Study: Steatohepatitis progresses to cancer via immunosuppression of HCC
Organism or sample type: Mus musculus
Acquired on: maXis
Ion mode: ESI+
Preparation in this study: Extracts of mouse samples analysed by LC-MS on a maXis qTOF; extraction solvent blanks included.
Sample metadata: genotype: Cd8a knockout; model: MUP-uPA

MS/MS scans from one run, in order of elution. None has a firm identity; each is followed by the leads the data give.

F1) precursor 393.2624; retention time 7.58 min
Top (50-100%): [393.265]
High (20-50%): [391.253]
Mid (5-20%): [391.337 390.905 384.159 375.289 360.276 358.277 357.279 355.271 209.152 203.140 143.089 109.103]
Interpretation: Composition C21H38NaO5+; not identified further. This ion alone may not settle the call.

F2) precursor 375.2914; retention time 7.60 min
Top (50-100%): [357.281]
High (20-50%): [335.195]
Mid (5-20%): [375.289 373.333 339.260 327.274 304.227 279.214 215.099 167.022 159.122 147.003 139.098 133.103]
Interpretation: Tentative composition C24H39O3+.

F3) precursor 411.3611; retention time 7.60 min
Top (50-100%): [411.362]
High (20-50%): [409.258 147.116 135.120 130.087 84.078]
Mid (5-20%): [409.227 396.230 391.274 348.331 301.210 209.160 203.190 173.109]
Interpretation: Tentative composition C24H47N2O3+. A better scan would help confirm this.

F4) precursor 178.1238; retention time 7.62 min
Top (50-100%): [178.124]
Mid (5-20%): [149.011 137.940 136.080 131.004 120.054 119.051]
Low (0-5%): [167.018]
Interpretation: Composition C11H16NO+; not identified further. A better scan would help confirm this.

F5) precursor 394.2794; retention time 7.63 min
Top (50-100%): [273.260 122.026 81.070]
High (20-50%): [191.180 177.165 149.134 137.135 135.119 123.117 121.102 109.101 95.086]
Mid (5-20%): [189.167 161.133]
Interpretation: Tentatively S-geranylgeranyl-cysteine, CC(C)=CCCC(C)=CCCC(C)=CCCC(C)=CCSCC(N)C(=O)O (C23H39NO2S, [M+H]+). Confidence 0.55.
Chance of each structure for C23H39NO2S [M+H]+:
  S-geranylgeranyl-cysteine, CC(C)=CCCC(C)=CCCC(C)=CCCC(C)=CCSCC(N)C(=O)O, p=0.55
  CC(C)=CCCC(C)=CCC(C=C(C)CCC=C(C)C)SCC(N)C(=O)O, p=0.06
  CC(C)=CCCC(C)=CCCC(C)=CCCC(C)=CCNC(CS)C(=O)O, p=0.05
  CC(C)=CCCC(C)=CCCC(C)=CCCC(C)=CCOC(=O)C(N)CS, p=0.03
  other, p=0.31
Annotated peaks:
  81.070 C6H9+
  95.086 C7H11+
  109.101 C8H13+
  121.102 C9H13+
  122.026 C3H8NO2S+
  123.117 C9H15+
  135.119 C10H15+
  137.135 C10H17+
  149.134 C11H17+
  161.133 C12H17+
  177.165 C13H21+
  191.180 C14H23+

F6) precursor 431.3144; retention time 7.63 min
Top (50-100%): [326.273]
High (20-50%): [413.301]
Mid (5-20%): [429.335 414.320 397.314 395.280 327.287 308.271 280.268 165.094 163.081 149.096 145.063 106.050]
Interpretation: Tentative composition C22H43N2O6+. A better scan would help confirm this. Confidence 0.70.
Annotated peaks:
  106.050 C3H8NO3+
  145.063 C5H9N2O3+
  149.096 C10H13O+
  165.094 C10H13O2+
  280.268 C18H34NO+ (C4H9NO5 lost)
  326.273 C19H36NO3+ (C3H7NO3 lost)
  413.301 C22H41N2O5+ (H2O lost)

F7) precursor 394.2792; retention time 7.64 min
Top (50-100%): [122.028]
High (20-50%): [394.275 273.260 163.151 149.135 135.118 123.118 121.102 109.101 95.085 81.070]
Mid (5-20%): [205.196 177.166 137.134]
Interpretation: Tentatively S-geranylgeranyl-cysteine, CC(C)=CCCC(C)=CCCC(C)=CCCC(C)=CCSCC(N)C(=O)O (C23H39NO2S, [M+H]+). Confidence 0.56.
Chance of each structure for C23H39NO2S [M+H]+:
  S-geranylgeranyl-cysteine, CC(C)=CCCC(C)=CCCC(C)=CCCC(C)=CCSCC(N)C(=O)O, p=0.56
  CC(C)=CCCC(C)=CCC(C=C(C)CCC=C(C)C)SCC(N)C(=O)O, p=0.06
  CC(C)=CCCC(C)=CCCC(C)=CCCC(C)=CCNC(CS)C(=O)O, p=0.05
  CC(C)=CCCC(C)=CCCC(C)=CCCC(C)=CCOC(=O)C(N)CS, p=0.03
  other, p=0.30
Annotated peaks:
  81.070 C6H9+
  95.085 C7H11+
  109.101 C8H13+
  121.102 C9H13+
  122.028 C3H8NO2S+
  123.118 C9H15+
  135.118 C10H15+
  137.134 C10H17+
  149.135 C11H17+
  163.151 C12H19+
  177.166 C13H21+
  205.196 C15H25+ (C8H15NO2S lost)

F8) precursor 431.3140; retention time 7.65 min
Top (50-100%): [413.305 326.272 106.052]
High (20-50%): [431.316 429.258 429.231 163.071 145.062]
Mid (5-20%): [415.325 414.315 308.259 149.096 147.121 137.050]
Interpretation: Tentative composition C22H43N2O6+. Confidence 0.57.
Annotated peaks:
  106.052 C3H8NO3+
  145.062 C5H9N2O3+
  149.096 C10H13O+
  163.071 C5H11N2O4+
  308.259 C19H34NO2+ (C3H9NO4 lost)
  326.272 C19H36NO3+ (C3H7NO3 lost)
  413.305 C22H41N2O5+ (H2O lost)
  431.316 precursor

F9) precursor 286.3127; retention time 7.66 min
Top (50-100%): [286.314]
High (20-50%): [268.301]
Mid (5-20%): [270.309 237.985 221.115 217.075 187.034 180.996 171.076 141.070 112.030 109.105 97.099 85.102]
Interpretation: Ion C18H40NO+, likely [M+H]+ of C18H39NO; structure open.

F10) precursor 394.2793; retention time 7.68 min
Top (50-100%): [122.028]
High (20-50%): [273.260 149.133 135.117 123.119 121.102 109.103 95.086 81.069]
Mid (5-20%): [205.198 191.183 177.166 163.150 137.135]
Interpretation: Tentatively S-geranylgeranyl-cysteine, CC(C)=CCCC(C)=CCCC(C)=CCCC(C)=CCSCC(N)C(=O)O (C23H39NO2S, [M+H]+). Confidence 0.56.
Chance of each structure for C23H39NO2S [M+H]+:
  S-geranylgeranyl-cysteine, CC(C)=CCCC(C)=CCCC(C)=CCCC(C)=CCSCC(N)C(=O)O, p=0.56
  CC(C)=CCCC(C)=CCC(C=C(C)CCC=C(C)C)SCC(N)C(=O)O, p=0.06
  CC(C)=CCCC(C)=CCCC(C)=CCCC(C)=CCNC(CS)C(=O)O, p=0.05
  CC(C)=CCCC(C)=CCCC(C)=CCCC(C)=CCOC(=O)C(N)CS, p=0.03
  other, p=0.30
Annotated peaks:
  81.069 C6H9+
  95.086 C7H11+
  109.103 C8H13+
  121.102 C9H13+
  122.028 C3H8NO2S+
  123.119 C9H15+
  135.117 C10H15+
  137.135 C10H17+
  149.133 C11H17+
  163.150 C12H19+
  177.166 C13H21+
  191.183 C14H23+
  205.198 C15H25+ (C8H15NO2S lost)

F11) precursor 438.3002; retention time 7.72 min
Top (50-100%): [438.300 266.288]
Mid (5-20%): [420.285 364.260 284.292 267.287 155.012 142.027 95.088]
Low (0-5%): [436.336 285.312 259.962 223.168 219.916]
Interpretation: A weak lead: LPE O-16:1, C21H44NO6P, [M+H]+. Confidence 0.58.
Annotated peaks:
  95.088 C7H11+
  142.027 C2H9NO4P+
  266.288 C18H36N+ (C3H9O6P lost)
  364.260 C18H39NO4P+ (C3H6O2 lost)
  420.285 C21H43NO5P+ (H2O lost)
  438.300 precursor

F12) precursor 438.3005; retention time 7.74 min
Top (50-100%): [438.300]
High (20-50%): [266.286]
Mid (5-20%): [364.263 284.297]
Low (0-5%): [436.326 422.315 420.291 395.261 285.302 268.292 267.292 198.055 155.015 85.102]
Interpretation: Ion C21H45NO6P+, likely [M+H]+ of C21H44NO6P; structure open. Confidence 0.90.
Annotated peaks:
  85.102 C6H13+
  266.286 C18H36N+ (C3H9O6P lost)
  284.297 C18H38NO+ (C3H7O5P lost)
  364.263 C18H39NO4P+ (C3H6O2 lost)
  395.261 C19H40O6P+ (C2H5N lost)
  420.291 C21H43NO5P+ (H2O lost)
  438.300 precursor

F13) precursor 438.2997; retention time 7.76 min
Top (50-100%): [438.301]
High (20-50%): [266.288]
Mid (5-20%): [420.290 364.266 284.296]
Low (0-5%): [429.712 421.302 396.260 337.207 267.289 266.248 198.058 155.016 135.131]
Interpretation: A weak lead: LPE O-16:1, C21H44NO6P, [M+H]+. Confidence 0.58.
Annotated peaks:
  266.248 C17H32NO+ (C4H13O5P lost)
  266.288 C18H36N+ (C3H9O6P lost)
  284.296 C18H38NO+ (C3H7O5P lost)
  364.266 C18H39NO4P+ (C3H6O2 lost)
  420.290 C21H43NO5P+ (H2O lost)
  438.301 precursor

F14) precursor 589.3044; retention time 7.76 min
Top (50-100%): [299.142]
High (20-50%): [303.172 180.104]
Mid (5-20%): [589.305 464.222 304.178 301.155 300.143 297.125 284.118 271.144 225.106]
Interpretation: [M+H]+ of C33H40N4O6; a weak lead is C=CC1=C(C)C(Cc2[nH]c(Cc3[nH]c(C=C4NC(=O)C(C)=C4CC)c(C)c3CCC(=O)O)c(CCC(=O)O)c2C)NC1=O or something close to it. Confidence 0.51.
Annotated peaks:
  180.104 C10H14NO2+
  225.106 C14H13N2O+
  303.172 C17H23N2O3+

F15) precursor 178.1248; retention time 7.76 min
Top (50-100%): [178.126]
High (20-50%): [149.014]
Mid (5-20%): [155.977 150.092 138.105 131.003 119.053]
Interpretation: Tentative composition C11H16NO+. A better scan would help confirm this.
